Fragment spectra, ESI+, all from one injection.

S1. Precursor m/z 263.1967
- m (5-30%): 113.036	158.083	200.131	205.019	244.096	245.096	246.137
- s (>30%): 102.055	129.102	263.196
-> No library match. Formula candidates: C12H27N2O4+, score 0.14. Low-mass fragments fit 102.055 C4H8NO2+. RT = 32 s

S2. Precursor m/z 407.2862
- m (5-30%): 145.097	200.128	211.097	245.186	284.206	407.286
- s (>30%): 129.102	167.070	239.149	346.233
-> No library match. Formula: undetermined. Low-mass fragments fit 145.097 C6H13N2O2+, 129.102 C6H13N2O+. RT = 43 s

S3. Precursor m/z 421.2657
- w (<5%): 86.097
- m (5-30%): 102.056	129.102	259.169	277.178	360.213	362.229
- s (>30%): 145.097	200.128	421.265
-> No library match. Formula candidates: C18H37N4O7+, score 0.24. Low-mass fragments fit 145.097 C6H13N2O2+, 129.102 C6H13N2O+. RT = 48 s

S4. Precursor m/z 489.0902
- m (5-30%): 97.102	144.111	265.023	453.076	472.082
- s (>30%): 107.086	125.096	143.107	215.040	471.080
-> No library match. Formula candidates: C18H22N2O12P+, score 0.08. Neutral losses: H2O to 471.080. Low-mass fragments fit 107.086 C8H11+. RT = 58 s

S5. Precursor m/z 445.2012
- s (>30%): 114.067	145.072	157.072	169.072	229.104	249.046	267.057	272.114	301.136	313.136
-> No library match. Formula: undetermined. RT = 61 s

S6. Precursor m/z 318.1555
- m (5-30%): 104.035 [C3H6NO3+]	187.133 [C10H19O3+]	226.144 [C12H20NO3+]	254.138 [C13H20NO4+]	258.169	265.143	272.149 [C13H22NO5+]	318.154 [C14H24NO7+ (precursor)]
- s (>30%): 86.024 [C3H4NO2+]	132.029 [C4H6NO4+]
-> Tentative composition C14H24NO7+. The call may need more than this one scan. RT = 117 s

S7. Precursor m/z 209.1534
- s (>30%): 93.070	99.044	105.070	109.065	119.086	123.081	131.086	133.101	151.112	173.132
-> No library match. Formula: undetermined. Neutral losses: 2 H2O to 173.132. Low-mass fragments fit 123.081 C8H11O+, 119.086 C9H11+, 109.065 C7H9O+, 105.070 C8H9+, 99.044 C5H7O2+, 93.070 C7H9+. RT = 128 s

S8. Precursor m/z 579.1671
- w (<5%): 139.039 [C7H7O3+]	163.039 [C9H7O3+]	181.050 [C9H9O4+]	287.055 [C15H11O6+]	409.100 [C15H21O13+]	482.264
- m (5-30%): 123.044 [C7H7O2+]	237.073 [C10H14NaO5+]	481.262
- s (>30%): 579.168 [C25H32NaO14+ (precursor)]
-> Tentative composition C25H32NaO14+. RT = 130 s.
Candidates for C25H32O14 [M+Na]+, with the chance of each: COc1cc(C(O)C(O)CO)ccc1OC1OC(COC(=O)c2cc(OC)c(O)c(OC)c2)C(O)C(O)C1O (in silico): 12%; not listed: 88%

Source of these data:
Source given for the study: environmental samples
Mass spectrometer: Q Exactive
Study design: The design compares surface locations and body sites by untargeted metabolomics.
Preparation in this study: Swab extracts analysed by LC-MS/MS on a Q Exactive.
Material: car surface swab
Area: driver
Dataset: MS Human habitat Group 3
